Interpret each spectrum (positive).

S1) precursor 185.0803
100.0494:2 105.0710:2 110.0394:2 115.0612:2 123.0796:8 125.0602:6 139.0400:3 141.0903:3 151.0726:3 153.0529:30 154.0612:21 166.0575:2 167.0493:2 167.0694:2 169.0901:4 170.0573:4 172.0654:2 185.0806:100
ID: Ion C9H13O4+, likely [M+H]+ of C9H12O4; structure open. A better scan would help confirm this. (p = 0.93). Elutes at 1.9 min.
Candidates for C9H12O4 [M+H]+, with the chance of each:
  0.32 3,4,5-Trimethoxyphenol, COc1cc(O)cc(OC)c1OC
  0.08 2,4,5-trimethoxyphenol, COc1cc(OC)c(OC)cc1O
  0.04 2,3,5-trimethoxyphenol, COc1cc(O)c(OC)c(OC)c1
  0.56 something else
Peak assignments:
  123.0796: C8H11O+ (CH2O3 lost)
  125.0602: C7H9O2+ (C2H4O2 lost)
  141.0903: C8H13O2+ (CO2 lost)
  154.0612: C8H10O3+•
  167.0694: C9H11O3+ (H2O lost)
  170.0573: C8H10O4+•
  185.0806: C9H13O4+ precursor

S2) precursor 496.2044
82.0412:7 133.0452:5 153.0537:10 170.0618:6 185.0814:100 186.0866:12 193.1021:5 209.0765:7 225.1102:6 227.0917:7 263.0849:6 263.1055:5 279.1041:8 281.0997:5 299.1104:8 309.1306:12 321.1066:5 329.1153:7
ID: Tentative composition C20H34NO13+. (p = 0.61). Elutes at 1.9 min.
Peak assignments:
  153.0537: C8H9O3+
  185.0814: C9H13O4+
  227.0917: C11H15O5+
  263.1055: C18H15O2+

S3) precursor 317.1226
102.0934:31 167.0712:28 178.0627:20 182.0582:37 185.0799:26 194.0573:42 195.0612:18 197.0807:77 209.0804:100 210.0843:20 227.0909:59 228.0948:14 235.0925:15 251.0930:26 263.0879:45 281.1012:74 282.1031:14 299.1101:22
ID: Ion formula C14H21O8+; adduct and structure open. A better scan would help confirm this. (p = 0.94). Elutes at 1.9 min.
Peak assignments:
  178.0627: C10H10O3+•
  185.0799: C9H13O4+ (C5H8O4 lost)
  194.0573: C10H10O4+•
  197.0807: C10H13O4+ (C4H8O4 lost)
  209.0804: C11H13O4+ (C3H8O4 lost)
  227.0909: C11H15O5+ (C3H6O3 lost)
  281.1012: C14H17O6+ (2 H2O lost)

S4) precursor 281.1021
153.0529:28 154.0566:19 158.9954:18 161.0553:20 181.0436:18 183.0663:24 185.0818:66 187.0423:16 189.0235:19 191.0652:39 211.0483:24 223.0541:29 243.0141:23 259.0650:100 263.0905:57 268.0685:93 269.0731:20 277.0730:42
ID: Tentative composition C14H17O6+. A better scan would help confirm this. Much of the strong signal is not assigned to this ion. Elutes at 1.9 min.

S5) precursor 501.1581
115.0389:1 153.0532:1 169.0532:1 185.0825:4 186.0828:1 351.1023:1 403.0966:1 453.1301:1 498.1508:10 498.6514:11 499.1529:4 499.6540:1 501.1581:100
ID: Ion formula C20H30NaO13+; adduct and structure open. This ion alone may not settle the call. Elutes at 1.9 min.

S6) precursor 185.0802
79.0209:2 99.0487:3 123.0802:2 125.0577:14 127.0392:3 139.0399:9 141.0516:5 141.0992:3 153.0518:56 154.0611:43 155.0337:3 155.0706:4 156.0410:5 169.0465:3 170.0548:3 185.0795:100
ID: Ion formula C9H13O4+; adduct and structure open. A better scan would help confirm this. Elutes at 1.9 min.

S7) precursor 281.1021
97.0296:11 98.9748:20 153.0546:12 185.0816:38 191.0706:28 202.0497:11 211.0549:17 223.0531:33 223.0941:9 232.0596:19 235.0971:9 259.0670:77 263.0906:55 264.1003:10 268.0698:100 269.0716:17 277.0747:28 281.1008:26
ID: Tentative composition C14H17O6+. A better scan would help confirm this. Much of the strong signal is not assigned to this ion. Elutes at 1.9 min.

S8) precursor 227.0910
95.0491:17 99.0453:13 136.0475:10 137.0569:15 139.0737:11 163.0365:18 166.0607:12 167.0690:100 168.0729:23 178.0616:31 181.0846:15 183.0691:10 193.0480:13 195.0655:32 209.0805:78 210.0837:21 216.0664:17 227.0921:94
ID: Ion formula C11H15O5+; adduct and structure open. A better scan would help confirm this. Elutes at 2.0 min.

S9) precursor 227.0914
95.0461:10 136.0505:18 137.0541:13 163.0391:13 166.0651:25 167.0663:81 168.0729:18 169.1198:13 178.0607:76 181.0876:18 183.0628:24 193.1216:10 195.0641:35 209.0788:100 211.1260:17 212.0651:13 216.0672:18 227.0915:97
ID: Tentative composition C11H15O5+. Much of the strong signal is not assigned to this ion. Elutes at 2.0 min.

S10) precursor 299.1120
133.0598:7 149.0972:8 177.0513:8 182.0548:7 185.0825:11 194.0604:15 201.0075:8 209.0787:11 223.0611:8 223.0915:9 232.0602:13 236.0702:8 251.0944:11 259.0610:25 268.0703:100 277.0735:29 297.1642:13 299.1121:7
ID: Tentative composition C14H19O7+. This ion alone may not settle the call. Much of the strong signal is not assigned to this ion. Elutes at 2.0 min.

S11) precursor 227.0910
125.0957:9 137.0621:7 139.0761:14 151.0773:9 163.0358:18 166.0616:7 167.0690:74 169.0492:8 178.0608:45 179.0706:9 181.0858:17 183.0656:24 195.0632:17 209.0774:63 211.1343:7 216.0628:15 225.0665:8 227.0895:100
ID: Ion formula C11H15O5+; adduct and structure open. Elutes at 2.0 min.

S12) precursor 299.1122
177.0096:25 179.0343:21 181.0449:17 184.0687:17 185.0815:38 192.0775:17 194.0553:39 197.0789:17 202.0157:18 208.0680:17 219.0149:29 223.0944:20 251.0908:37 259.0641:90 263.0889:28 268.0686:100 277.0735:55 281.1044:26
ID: Tentative composition C14H19O7+. This ion alone may not settle the call. Much of the strong signal is not assigned to this ion. Elutes at 2.0 min.

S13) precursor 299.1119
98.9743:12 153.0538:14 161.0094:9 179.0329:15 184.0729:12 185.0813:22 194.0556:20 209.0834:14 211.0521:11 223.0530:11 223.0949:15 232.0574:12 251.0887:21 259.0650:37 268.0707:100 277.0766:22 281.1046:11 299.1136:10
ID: Ion formula C14H19O7+; adduct and structure open. This ion alone may not settle the call. Much of the strong signal is not assigned to this ion. Elutes at 2.0 min.

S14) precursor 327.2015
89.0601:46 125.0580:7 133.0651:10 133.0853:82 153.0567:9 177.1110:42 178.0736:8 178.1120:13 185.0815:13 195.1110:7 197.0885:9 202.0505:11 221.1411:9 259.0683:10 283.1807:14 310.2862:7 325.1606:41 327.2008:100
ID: Tentatively heptaethylene glycol, OCCOCCOCCOCCOCCOCCOCCO (C14H30O8, [M+H]+). Class: Organooxygen compounds. (p = 0.58). Elutes at 2.0 min.
Candidates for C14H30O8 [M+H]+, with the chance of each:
  0.58 heptaethylene glycol, OCCOCCOCCOCCOCCOCCOCCO
  0.42 something else
Peak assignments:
  89.0601: C4H9O2+
  133.0651: C9H9O+ (C5H22O7 lost)
  133.0853: C6H13O3+ (C8H18O5 lost)
  177.1110: C8H17O4+ (C6H14O4 lost)
  327.2008: C14H31O8+ precursor

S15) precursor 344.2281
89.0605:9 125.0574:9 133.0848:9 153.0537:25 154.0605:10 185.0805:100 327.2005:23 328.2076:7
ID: Tentatively heptaethylene glycol, OCCOCCOCCOCCOCCOCCOCCO (C14H30O8, [M+NH4]+). A better scan would help confirm this. (p = 0.54). Elutes at 2.0 min.
Candidates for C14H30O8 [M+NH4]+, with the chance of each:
  0.54 heptaethylene glycol, OCCOCCOCCOCCOCCOCCOCCO
  0.46 something else
Peak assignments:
  89.0605: C4H9O2+
  133.0848: C6H13O3+
  153.0537: C8H9O3+ (C6H25NO5 lost)
  185.0805: C9H13O4+ (C5H21NO4 lost)
  327.2005: C14H31O8+ (NH3 lost)
